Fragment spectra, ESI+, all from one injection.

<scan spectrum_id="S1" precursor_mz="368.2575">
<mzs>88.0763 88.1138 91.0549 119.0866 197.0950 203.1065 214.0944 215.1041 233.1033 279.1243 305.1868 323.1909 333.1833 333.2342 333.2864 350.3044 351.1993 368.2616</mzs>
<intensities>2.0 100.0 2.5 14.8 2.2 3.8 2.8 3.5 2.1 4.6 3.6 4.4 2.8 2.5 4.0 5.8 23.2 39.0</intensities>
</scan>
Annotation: Ion formula probably C22H35NNaO2+. This ion alone may not settle the call. Some main peaks are unassigned, so the spectrum may be mixed. Eluted at 0.9 min.

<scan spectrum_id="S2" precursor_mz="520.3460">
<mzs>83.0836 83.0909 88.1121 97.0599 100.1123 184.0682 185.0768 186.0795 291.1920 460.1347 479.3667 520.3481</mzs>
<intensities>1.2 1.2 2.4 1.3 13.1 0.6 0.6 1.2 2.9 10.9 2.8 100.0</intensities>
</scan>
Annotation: By mass alone: 100.1123 C6H14N+, 88.1121 C5H14N+. Eluted at 0.9 min.

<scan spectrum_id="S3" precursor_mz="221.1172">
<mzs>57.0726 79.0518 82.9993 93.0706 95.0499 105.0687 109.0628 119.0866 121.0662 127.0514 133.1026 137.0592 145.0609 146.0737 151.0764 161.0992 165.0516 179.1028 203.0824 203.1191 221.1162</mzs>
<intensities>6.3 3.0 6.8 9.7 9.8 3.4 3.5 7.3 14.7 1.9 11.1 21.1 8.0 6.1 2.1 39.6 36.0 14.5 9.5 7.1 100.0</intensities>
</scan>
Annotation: By mass alone: 151.0764 C9H11O2+, 119.0866 C9H11+, 95.0499 C6H7O+, 93.0706 C7H9+. Eluted at 0.9 min.

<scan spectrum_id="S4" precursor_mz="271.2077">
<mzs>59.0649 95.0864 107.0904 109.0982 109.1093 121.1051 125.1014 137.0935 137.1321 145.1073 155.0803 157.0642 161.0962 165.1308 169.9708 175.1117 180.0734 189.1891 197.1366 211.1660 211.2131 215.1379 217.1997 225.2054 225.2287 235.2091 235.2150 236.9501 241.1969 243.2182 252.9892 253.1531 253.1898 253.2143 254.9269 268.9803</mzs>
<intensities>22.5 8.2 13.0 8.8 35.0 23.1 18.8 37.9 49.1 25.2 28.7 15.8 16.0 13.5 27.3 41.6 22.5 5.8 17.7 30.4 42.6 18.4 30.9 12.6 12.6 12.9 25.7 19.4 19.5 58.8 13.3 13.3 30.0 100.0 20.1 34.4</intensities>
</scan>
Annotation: Ion formula probably C19H27O+. This scan alone may not settle the call. Eluted at 0.9 min.

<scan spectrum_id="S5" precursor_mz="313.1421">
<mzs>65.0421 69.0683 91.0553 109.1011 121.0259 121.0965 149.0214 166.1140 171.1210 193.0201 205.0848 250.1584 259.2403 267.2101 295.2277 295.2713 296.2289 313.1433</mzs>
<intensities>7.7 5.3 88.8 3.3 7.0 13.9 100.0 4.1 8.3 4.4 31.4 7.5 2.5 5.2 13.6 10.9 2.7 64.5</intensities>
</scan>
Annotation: Ion formula probably C19H21O4+. This scan alone may not settle the call. Eluted at 0.9 min.

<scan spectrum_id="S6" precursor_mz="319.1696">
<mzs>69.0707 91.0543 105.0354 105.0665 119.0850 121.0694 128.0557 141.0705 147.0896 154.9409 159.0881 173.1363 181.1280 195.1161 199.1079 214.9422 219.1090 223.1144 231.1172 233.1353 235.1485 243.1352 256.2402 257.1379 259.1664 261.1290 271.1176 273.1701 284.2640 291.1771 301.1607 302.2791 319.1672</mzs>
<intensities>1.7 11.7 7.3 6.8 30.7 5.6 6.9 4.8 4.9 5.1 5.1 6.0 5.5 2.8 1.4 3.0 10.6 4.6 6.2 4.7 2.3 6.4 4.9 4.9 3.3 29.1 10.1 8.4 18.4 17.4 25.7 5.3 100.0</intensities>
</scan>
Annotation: Mass differences fit H2O to 301.1607. By mass alone: 141.0705 C11H9+, 119.0850 C9H11+, 91.0543 C7H7+, 69.0707 C5H9+. Possible markers: 91.0543 (benzyl or tropylium). Eluted at 0.9 min.

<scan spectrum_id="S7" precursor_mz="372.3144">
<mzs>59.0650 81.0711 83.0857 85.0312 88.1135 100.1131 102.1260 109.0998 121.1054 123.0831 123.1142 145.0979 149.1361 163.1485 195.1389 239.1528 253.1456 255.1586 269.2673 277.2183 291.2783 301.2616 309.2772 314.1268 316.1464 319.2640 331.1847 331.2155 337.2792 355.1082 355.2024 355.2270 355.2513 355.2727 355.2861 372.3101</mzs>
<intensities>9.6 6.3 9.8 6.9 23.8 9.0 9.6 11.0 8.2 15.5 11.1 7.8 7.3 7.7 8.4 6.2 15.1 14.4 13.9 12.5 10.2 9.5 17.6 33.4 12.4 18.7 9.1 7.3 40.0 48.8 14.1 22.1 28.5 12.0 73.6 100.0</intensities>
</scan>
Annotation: Mass differences fit H2O + NH3 to 337.2792. By mass alone: 163.1485 C12H19+, 100.1131 C6H14N+, 83.0857 C6H11+. Eluted at 0.9 min.

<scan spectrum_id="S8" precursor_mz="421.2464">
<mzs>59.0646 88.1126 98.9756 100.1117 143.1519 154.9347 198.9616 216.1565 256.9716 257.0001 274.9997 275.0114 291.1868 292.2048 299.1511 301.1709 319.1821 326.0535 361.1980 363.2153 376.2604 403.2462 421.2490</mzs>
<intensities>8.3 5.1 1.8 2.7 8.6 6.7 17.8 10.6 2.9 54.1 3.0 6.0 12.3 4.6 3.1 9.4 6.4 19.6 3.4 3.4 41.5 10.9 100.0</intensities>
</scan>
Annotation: By mass alone: 100.1117 C6H14N+, 88.1126 C5H14N+. Eluted at 0.9 min.

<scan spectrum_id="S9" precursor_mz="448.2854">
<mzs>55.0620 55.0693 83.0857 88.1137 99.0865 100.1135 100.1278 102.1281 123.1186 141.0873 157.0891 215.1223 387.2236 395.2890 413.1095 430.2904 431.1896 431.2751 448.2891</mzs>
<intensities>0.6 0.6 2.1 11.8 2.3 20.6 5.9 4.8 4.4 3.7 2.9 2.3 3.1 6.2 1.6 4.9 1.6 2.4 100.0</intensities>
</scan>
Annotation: By mass alone: 102.1281 C6H16N+, 83.0857 C6H11+. Eluted at 0.9 min.

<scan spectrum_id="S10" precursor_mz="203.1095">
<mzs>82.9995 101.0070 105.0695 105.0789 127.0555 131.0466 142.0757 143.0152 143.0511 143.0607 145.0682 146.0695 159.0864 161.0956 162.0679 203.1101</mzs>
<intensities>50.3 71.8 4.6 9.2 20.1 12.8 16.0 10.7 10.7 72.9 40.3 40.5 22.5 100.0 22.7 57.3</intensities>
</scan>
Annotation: By mass alone: 127.0555 C10H7+. Eluted at 0.9 min.

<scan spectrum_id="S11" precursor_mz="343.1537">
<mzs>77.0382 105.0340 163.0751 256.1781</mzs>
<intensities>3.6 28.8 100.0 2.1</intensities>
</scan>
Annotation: [M+H]+ of C20H22O5; best candidate, uncertain: Di(propylene glycol) dibenzoate, CC(COCC(C)OC(=O)c1ccccc1)OC(=O)c1ccccc1. Class: Benzene and substituted derivatives. Estimated probability 0.69. Eluted at 0.9 min.
Possible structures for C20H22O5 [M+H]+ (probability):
- Di(propylene glycol) dibenzoate, CC(COCC(C)OC(=O)c1ccccc1)OC(=O)c1ccccc1 69%
- 2-(2-benzoyloxypropoxy)propyl benzoate, CC(COC(=O)c1ccccc1)OCC(C)OC(=O)c1ccccc1 9%
- 3-(3-benzoyloxypropoxy)propyl benzoate, O=C(OCCCOCCCOC(=O)c1ccccc1)c1ccccc1 8%
- 2-(1-benzoyloxypropan-2-yloxy)propyl benzoate, CC(COC(=O)c1ccccc1)OC(C)COC(=O)c1ccccc1 8%
- other 6%
Fragment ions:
- 105.0340 C7H5O+
- 163.0751 C10H11O2+

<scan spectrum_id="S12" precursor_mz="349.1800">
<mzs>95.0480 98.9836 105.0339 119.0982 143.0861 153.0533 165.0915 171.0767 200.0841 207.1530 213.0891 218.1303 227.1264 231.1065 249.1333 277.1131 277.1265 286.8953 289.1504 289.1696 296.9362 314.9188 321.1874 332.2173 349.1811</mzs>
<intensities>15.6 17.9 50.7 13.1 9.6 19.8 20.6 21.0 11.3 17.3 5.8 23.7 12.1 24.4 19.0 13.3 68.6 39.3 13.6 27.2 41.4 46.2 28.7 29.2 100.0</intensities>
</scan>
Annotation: By mass alone: 171.0767 C7H11N2O3+, 143.0861 C11H11+. Eluted at 0.9 min.

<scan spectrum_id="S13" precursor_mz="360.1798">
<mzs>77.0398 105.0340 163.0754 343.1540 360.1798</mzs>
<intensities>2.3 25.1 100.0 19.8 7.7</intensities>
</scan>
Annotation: Tentatively Di(propylene glycol) dibenzoate, CC(COCC(C)OC(=O)c1ccccc1)OC(=O)c1ccccc1 or a related isomer (C20H22O5, [M+NH4]+). Estimated probability 0.58. Eluted at 0.9 min.
Possible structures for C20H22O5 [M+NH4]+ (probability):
- Di(propylene glycol) dibenzoate, CC(COCC(C)OC(=O)c1ccccc1)OC(=O)c1ccccc1 40%
- 3-(3-benzoyloxypropoxy)propyl benzoate, O=C(OCCCOCCCOC(=O)c1ccccc1)c1ccccc1 8%
- 2-(2-benzoyloxypropoxy)propyl benzoate, CC(COC(=O)c1ccccc1)OCC(C)OC(=O)c1ccccc1 4%
- 2-(1-benzoyloxypropan-2-yloxy)propyl benzoate, CC(COC(=O)c1ccccc1)OC(C)COC(=O)c1ccccc1 3%
- other 45%
Fragment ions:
- 105.0340 C7H5O+
- 163.0754 C10H11O2+
- 343.1540 C20H23O5+
- 360.1798 C20H26NO5+ precursor

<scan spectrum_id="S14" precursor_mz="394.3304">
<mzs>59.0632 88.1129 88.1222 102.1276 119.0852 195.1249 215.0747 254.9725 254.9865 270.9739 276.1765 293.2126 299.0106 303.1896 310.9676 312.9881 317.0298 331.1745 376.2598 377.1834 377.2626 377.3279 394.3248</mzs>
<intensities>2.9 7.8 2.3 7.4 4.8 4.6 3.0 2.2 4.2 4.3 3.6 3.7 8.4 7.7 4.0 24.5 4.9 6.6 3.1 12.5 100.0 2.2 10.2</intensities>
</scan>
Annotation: By mass alone: 102.1276 C6H16N+, 88.1129 C5H14N+. Eluted at 0.9 min.

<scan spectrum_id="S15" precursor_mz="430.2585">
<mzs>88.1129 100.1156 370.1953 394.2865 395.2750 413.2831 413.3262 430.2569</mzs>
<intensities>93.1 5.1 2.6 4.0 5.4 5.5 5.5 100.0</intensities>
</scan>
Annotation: By mass alone: 88.1129 C5H14N+. Formula candidates: C25H36NO5+ 0.17. Eluted at 0.9 min.

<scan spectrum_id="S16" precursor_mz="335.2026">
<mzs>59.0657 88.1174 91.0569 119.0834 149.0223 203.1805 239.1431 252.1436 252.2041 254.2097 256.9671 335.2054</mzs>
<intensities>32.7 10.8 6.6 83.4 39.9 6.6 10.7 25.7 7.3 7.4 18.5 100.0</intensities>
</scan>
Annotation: Ion formula probably C18H32NaO2S+. This ion alone may not settle the call. Eluted at 1.0 min.

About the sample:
Source: Mus musculus
Enos background: +/+
Health: diabetic
Material: plasma
Genotype: db/db
Study: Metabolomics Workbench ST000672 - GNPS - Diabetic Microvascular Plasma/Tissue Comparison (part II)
